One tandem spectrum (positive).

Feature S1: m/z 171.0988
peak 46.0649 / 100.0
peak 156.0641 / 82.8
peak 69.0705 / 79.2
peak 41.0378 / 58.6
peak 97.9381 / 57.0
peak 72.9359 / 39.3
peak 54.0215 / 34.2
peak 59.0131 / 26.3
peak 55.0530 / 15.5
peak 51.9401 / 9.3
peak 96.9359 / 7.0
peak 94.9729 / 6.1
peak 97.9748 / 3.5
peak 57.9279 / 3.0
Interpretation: Low-mass fragments fit 46.0649 C2H8N+, 41.0378 C3H5+.

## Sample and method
Organism: Homo sapiens
MS platform: 6545 Q-TOF LC/MS
Dataset: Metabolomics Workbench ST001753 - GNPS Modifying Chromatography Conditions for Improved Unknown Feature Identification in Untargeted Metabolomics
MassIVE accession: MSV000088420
